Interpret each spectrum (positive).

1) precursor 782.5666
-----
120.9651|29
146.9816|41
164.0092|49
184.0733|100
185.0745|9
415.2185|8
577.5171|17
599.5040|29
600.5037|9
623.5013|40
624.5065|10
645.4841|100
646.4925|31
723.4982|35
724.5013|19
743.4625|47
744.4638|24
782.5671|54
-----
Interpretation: Ion formula C42H82NNaO8P+; adduct and structure open. A better scan would help confirm this. Retention time: 663 s.
Peak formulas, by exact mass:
  m/z 782.5671 precursor
  m/z 646.4925 C37H70NNaO4P+
  m/z 599.5040 C39H67O4+
  m/z 577.5171 C35H70NaO4+
  m/z 164.0092 C2H8NNaO4P+
  m/z 146.9816 C2H5NaO4P+

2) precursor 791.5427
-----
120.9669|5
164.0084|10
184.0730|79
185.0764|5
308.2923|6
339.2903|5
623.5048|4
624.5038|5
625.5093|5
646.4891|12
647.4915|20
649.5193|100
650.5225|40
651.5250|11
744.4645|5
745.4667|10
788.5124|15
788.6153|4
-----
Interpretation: Best ion formula, uncertain: C45H77NO8P+. The selected precursor is its M+1 isotope peak. Retention time: 669 s.

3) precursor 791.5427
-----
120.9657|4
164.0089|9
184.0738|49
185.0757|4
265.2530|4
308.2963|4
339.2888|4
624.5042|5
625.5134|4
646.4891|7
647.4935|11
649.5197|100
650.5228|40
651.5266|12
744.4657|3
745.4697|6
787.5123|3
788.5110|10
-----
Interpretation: Best ion formula, uncertain: C45H77NO8P+. The selected precursor is its M+1 isotope peak. Retention time: 671 s.

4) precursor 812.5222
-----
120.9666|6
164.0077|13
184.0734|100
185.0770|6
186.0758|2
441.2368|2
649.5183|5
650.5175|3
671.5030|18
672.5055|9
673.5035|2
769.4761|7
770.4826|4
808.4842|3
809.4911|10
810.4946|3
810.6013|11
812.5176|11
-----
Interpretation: Best ion formula, uncertain: C45H76NNaO8P+. Retention time: 674 s.
Peak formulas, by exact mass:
  m/z 812.5176 precursor
  m/z 769.4761 C43H71NaO8P+ (loss of C2H5N)
  m/z 164.0077 C2H8NNaO4P+

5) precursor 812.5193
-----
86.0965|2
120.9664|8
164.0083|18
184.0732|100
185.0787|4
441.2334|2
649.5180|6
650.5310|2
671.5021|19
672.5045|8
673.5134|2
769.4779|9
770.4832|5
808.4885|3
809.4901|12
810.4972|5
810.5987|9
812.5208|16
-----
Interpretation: Best ion formula, uncertain: C45H76NNaO8P+. Retention time: 675 s.
Peak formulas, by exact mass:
  m/z 812.5208 precursor
  m/z 769.4779 C43H71NaO8P+ (loss of C2H5N)
  m/z 164.0083 C2H8NNaO4P+

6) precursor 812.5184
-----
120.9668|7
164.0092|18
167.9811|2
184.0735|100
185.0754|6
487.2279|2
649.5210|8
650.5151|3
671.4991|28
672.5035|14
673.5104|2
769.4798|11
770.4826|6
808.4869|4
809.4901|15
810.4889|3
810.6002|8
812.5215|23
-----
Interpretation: Best ion formula, uncertain: C45H76NNaO8P+. Retention time: 677 s.
Peak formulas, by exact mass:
  m/z 812.5215 precursor
  m/z 769.4798 C43H71NaO8P+ (loss of C2H5N)
  m/z 649.5210 C43H69O4+
  m/z 164.0092 C2H8NNaO4P+

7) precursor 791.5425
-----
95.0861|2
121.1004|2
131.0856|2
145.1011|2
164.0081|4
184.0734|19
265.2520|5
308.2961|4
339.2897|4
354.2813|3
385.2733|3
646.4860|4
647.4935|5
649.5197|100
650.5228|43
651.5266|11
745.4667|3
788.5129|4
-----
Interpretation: Best ion formula, uncertain: C45H77NO8P+. The selected precursor is its M+1 isotope peak. Retention time: 679 s.

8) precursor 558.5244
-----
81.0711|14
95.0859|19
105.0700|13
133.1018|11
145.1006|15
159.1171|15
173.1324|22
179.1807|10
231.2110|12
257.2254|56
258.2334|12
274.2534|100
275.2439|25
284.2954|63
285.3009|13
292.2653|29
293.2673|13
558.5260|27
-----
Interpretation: A weak lead: Cer 37:3;O2, C37H69NO3, [M+H-H2O]+. Retention time: 684 s.
Peak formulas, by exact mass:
  m/z 558.5260 precursor
  m/z 284.2954 C18H38NO+
  m/z 274.2534 C19H32N+
  m/z 231.2110 C17H27+
  m/z 173.1324 C13H17+
  m/z 159.1171 C12H15+
  m/z 145.1006 C11H13+
  m/z 133.1018 C10H13+
  m/z 105.0700 C8H9+
  m/z 95.0859 C7H11+

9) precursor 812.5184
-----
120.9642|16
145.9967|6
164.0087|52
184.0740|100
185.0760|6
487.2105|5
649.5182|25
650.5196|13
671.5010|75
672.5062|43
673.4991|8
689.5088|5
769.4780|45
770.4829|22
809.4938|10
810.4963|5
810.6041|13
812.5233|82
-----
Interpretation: Best ion formula, uncertain: C45H76NNaO8P+. Likely class: Glycerophospholipids. Retention time: 686 s.
Peak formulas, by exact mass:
  m/z 812.5233 precursor
  m/z 769.4780 C43H71NaO8P+ (loss of C2H5N)
  m/z 671.5010 C43H68NaO4+
  m/z 164.0087 C2H8NNaO4P+

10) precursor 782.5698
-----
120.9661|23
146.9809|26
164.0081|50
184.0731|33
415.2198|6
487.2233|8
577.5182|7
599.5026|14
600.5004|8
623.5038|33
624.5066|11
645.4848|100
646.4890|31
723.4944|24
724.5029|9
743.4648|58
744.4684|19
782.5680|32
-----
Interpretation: Ion C42H82NNaO8P+, likely [M+Na]+ of C42H82NO8P; structure open. A better scan would help confirm this. Retention time: 687 s.
Peak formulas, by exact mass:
  m/z 782.5680 precursor
  m/z 723.4944 C39H73NaO8P+ (loss of C3H9N)
  m/z 164.0081 C2H8NNaO4P+

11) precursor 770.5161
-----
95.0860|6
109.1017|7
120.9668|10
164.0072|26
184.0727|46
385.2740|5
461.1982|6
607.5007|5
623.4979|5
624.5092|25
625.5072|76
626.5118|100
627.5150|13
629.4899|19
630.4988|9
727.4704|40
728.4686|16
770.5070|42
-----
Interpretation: Losses from the precursor: C3H6 to 728.4686. Fragments with one fitting formula: 109.1017 C8H13+, 95.0860 C7H11+. No confident formula. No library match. Retention time: 688 s.

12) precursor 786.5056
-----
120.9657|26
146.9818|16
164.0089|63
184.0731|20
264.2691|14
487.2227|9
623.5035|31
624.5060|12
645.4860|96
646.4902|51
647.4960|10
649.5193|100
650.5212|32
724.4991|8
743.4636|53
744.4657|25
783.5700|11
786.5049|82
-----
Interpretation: Best ion formula, uncertain: C43H74NNaO8P+. Likely class: Glycerophospholipids. Retention time: 697 s.
Peak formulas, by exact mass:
  m/z 786.5049 precursor
  m/z 743.4636 C41H69NaO8P+ (loss of C2H5N)
  m/z 487.2227 C25H37NaO6P+
  m/z 264.2691 C18H34N+
  m/z 164.0089 C2H8NNaO4P+
  m/z 146.9818 C2H5NaO4P+

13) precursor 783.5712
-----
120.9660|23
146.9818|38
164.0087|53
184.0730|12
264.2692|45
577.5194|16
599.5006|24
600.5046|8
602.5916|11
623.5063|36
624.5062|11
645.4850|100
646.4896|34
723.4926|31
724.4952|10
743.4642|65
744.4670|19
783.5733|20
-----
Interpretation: A weak lead: PC 34:1, C42H82NO8P, [M+Na]+. The selected precursor is its M+1 isotope peak. Retention time: 700 s.

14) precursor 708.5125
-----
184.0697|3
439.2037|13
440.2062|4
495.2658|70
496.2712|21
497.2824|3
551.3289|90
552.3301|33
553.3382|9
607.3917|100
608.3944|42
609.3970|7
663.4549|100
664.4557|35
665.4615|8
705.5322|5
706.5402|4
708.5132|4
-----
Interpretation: Losses from the precursor: C2H7N to 663.4549. Ranked ion formulas (unconfirmed): C44H71NO4P+, score 0.09. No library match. Retention time: 706 s.

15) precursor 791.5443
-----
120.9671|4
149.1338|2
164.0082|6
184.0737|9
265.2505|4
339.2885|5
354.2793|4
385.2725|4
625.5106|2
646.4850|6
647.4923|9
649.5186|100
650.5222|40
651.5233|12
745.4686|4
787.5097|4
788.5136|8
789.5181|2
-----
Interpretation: Best ion formula, uncertain: C45H77NO8P+. The selected precursor is its M+1 isotope peak. Retention time: 712 s.

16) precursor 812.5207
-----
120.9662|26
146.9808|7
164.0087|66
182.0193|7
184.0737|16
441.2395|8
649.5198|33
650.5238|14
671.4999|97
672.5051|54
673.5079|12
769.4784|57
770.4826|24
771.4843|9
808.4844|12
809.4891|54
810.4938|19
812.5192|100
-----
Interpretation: Ion formula C45H76NNaO8P+; adduct and structure open. Retention time: 715 s.

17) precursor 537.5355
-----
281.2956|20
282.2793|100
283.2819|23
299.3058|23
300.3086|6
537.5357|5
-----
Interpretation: [M+H]+ of C34H68N2O2; a weak lead is N-[2-(hexadecanoylamino)ethyl]hexadecanamide, CCCCCCCCCCCCCCCC(=O)NCCNC(=O)CCCCCCCCCCCCCCC or something close to it. Retention time: 717 s.
Structure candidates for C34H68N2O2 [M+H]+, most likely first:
  N-[2-(hexadecanoylamino)ethyl]hexadecanamide, CCCCCCCCCCCCCCCC(=O)NCCNC(=O)CCCCCCCCCCCCCCC, p=0.68
  none of these, p=0.32
Peak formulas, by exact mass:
  m/z 537.5357 precursor
  m/z 299.3058 C18H39N2O+
  m/z 282.2793 C18H36NO+
  m/z 281.2956 C18H37N2+

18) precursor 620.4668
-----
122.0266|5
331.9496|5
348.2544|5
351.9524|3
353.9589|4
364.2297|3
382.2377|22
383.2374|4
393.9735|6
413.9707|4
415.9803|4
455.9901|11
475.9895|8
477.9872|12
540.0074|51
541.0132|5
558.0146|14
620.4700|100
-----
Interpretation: Best ion formula, uncertain: C35H67NNaO4S+. Another ion of the same compound would help confirm this. Retention time: 718 s.

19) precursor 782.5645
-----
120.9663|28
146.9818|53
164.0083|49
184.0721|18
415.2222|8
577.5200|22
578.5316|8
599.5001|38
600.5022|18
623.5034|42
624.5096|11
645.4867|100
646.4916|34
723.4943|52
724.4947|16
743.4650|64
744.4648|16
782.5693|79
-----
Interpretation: Best ion formula, uncertain: C42H82NNaO8P+. A better scan would help confirm this. Retention time: 720 s.
Peak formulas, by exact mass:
  m/z 782.5693 precursor
  m/z 723.4943 C39H73NaO8P+ (loss of C3H9N)
  m/z 599.5001 C37H68NaO4+
  m/z 578.5316 C40H68NO+
  m/z 577.5200 C37H69O4+
  m/z 415.2222 C19H37NaO6P+
  m/z 164.0083 C2H8NNaO4P+
  m/z 146.9818 C2H5NaO4P+

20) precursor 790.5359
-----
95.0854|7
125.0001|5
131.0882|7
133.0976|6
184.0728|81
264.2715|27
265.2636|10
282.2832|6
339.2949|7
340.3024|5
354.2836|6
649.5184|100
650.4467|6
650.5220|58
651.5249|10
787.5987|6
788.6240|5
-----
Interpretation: Ion formula C45H77NO8P+; adduct and structure open. Retention time: 743 s.

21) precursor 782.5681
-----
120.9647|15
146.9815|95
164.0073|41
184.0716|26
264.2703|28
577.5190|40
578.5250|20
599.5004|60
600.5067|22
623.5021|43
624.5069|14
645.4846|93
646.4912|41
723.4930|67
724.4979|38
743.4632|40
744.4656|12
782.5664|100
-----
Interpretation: Likely the lipid PC 34:1 (C42H82NO8P, [M+Na]+). Retention time: 751 s.
Peak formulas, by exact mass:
  m/z 782.5664 precursor
  m/z 723.4930 C39H73NaO8P+ (loss of C3H9N)
  m/z 599.5004 C37H68NaO4+
  m/z 146.9815 C2H5NaO4P+

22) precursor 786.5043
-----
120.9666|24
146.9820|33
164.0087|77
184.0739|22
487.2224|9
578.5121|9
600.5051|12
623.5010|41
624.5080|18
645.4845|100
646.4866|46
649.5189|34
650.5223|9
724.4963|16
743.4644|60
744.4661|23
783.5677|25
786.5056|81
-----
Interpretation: Ion formula C43H74NNaO8P+; adduct and structure open. Likely class: Glycerophospholipids. Retention time: 761 s.
Peak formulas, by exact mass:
  m/z 786.5056 precursor
  m/z 743.4644 C41H69NaO8P+ (loss of C2H5N)
  m/z 649.5189 C41H70NaO4+
  m/z 578.5121 C34H69NNaO4+
  m/z 487.2224 C25H37NaO6P+
  m/z 164.0087 C2H8NNaO4P+
  m/z 146.9820 C2H5NaO4P+

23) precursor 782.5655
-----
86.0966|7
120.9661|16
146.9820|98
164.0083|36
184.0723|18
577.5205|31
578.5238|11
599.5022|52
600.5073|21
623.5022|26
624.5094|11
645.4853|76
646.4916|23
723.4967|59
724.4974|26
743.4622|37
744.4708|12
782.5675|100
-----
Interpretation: Best ion formula, uncertain: C42H82NNaO8P+. Likely class: Glycerophospholipids. A better scan would help confirm this. Retention time: 782 s.
Peak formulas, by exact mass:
  m/z 782.5675 precursor
  m/z 723.4967 C39H73NaO8P+ (loss of C3H9N)
  m/z 624.5094 C35H72NNaO4P+
  m/z 577.5205 C37H69O4+
  m/z 164.0083 C2H8NNaO4P+
  m/z 146.9820 C2H5NaO4P+
  m/z 86.0966 C5H12N+

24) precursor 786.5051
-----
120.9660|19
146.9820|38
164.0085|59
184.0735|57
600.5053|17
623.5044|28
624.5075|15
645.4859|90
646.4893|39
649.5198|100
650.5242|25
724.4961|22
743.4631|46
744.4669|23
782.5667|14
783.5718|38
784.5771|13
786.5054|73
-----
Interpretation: Best ion formula, uncertain: C43H74NNaO8P+. Retention time: 786 s.
Peak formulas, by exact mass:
  m/z 786.5054 precursor
  m/z 743.4631 C41H69NaO8P+ (loss of C2H5N)
  m/z 645.4859 C41H66NaO4+
  m/z 623.5044 C41H67O4+
  m/z 164.0085 C2H8NNaO4P+
  m/z 146.9820 C2H5NaO4P+

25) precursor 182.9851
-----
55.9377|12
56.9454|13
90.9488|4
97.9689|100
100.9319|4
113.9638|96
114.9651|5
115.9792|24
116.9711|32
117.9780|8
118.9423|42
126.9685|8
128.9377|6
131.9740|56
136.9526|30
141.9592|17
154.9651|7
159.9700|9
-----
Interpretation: Reads as inorganic or metal-containing ion. Retention time: 799 s.

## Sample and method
Source given for the study: food metagenome
Instrument: maXis
Extract: ethanol
Material: food and beverage
Method: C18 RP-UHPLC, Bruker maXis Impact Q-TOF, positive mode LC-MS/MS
Study: Global Foodomics dataset 3500
Keywords: food
